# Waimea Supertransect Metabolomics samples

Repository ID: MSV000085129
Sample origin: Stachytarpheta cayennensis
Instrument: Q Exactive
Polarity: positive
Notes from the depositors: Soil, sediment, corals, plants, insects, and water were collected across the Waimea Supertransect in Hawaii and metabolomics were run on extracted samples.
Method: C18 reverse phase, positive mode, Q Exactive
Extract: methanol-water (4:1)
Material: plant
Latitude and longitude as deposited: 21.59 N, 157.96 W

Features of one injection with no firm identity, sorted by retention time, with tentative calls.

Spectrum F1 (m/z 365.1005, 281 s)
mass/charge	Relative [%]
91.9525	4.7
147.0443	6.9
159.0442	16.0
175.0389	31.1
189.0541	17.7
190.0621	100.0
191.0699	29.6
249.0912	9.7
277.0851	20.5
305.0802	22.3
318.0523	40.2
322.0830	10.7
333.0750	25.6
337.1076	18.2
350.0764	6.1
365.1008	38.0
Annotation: Mass differences fit CH4O to 333.0750, C2H4O2 to 305.0802. Candidate ion formulas, none certain: C13H21N2O8S+ (82% of fragment height).

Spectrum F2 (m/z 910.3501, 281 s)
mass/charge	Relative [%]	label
161.0603	9.9	C10H9O2+
189.0544	25.1	C11H9O3+
190.0621	42.4	C11H10O3+•
191.0699	36.5	C11H11O3+
193.0860	8.1	C11H13O3+
207.0654	13.9	C11H11O4+
221.0807	57.1	C12H13O4+
232.8723	4.9
347.0906	10.5	C21H15O5+
365.0990	31.6
379.1163	10.1
397.1278	75.5	C22H21O7+
429.0963	11.3
429.1532	100.0
439.5294	6.3
Annotation: Tentative composition C46H56NO18+. Another ion of the same compound would help confirm this. Estimated probability 0.75.

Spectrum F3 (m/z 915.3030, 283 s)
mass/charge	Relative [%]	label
197.0207	5.8	C10H6NaO3+
198.0288	10.9	C10H7NaO3+•
199.0361	7.5	C10H8NaO3+
213.0529	14.1	C11H10NaO3+
217.0824	24.1
229.0465	44.9	C11H10NaO4+
231.0626	13.7	C11H12NaO4+
233.0776	4.8	C11H14NaO4+
236.1237	5.2
245.0782	95.9	C12H14NaO4+
331.7348	5.6
391.1154	10.7	C21H20NaO6+
395.1459	11.3	C21H24NaO6+
405.0950	6.3	C21H18NaO7+
419.1083	15.6
423.1412	15.9	C22H24NaO7+
437.1197	37.2	C22H22NaO8+
451.1358	100.0	C23H24NaO8+
469.1459	96.9	C23H26NaO9+
611.8166	5.5
Annotation: Tentative composition C46H52NaO18+. Estimated probability 0.80.

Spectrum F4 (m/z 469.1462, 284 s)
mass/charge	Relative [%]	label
197.0206	16.8	C10H6NaO3+
198.0285	11.5	C10H7NaO3+•
199.0363	7.5	C10H8NaO3+
213.0518	18.2	C11H10NaO3+
217.0832	33.8	C11H14NaO3+
229.0468	63.7	C11H10NaO4+
231.0625	12.0	C11H12NaO4+
245.0780	100.0	C12H14NaO4+
373.0678	9.0
377.0980	4.2
391.1143	6.9	C21H20NaO6+ (loss of C2H6O3)
395.1464	5.4	C21H24NaO6+ (loss of C2H2O3)
405.0933	11.6
419.1094	6.6
423.1402	7.5
437.1201	17.3	C22H22NaO8+ (loss of CH4O)
451.1355	28.6	C23H24NaO8+ (loss of H2O)
469.1459	13.8	C23H26NaO9+ (precursor)
Annotation: Tentative composition C23H26NaO9+. May be an in-source fragment. Estimated probability 0.79.

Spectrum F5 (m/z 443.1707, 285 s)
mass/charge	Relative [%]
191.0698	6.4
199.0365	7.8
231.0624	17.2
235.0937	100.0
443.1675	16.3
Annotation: Unassigned.

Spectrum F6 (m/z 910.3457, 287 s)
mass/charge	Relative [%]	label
159.0439	11.2	C10H7O2+
189.0545	18.8	C11H9O3+
190.0622	16.6	C11H10O3+•
191.0700	53.3	C11H11O3+
221.0803	21.7	C12H13O4+
347.0910	4.8	C21H15O5+
365.1020	19.2	C21H17O6+
379.1182	4.5	C22H19O6+
397.1275	69.2	C22H21O7+
429.1536	100.0	C23H25O8+
Annotation: Tentative composition C46H56NO18+. Another ion of the same compound would help confirm this. Estimated probability 0.68.

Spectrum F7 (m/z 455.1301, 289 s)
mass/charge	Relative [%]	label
197.0208	22.2	C10H6NaO3+
198.0284	17.3	C10H7NaO3+•
199.0366	11.7	C10H8NaO3+
229.0469	100.0	C11H10NaO4+
230.0548	4.1
231.0624	15.8	C11H12NaO4+
373.0673	18.4
377.0989	10.9	C20H18NaO6+ (loss of C2H6O3)
405.0934	25.2
409.1273	5.4
423.1033	14.0
437.1201	32.1	C22H22NaO8+ (loss of H2O)
455.1302	12.5	C22H24NaO9+ (precursor)
Annotation: Tentative composition C22H24NaO9+. Estimated probability 0.66.

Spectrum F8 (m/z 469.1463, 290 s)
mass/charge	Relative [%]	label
197.0207	24.2	C10H6NaO3+
198.0286	12.3	C10H7NaO3+•
199.0363	10.1	C10H8NaO3+
229.0469	100.0	C11H10NaO4+
231.0625	17.3	C11H12NaO4+
245.0782	4.6	C12H14NaO4+
373.0677	15.5
377.0981	5.0
391.1143	5.8	C21H20NaO6+ (loss of C2H6O3)
405.0938	18.1
419.1104	4.8
437.1200	25.1	C22H22NaO8+ (loss of CH4O)
451.1358	10.2	C23H24NaO8+ (loss of H2O)
469.1459	4.3	C23H26NaO9+ (precursor)
Annotation: Tentative composition C23H26NaO9+. May be an in-source fragment. Estimated probability 0.77.
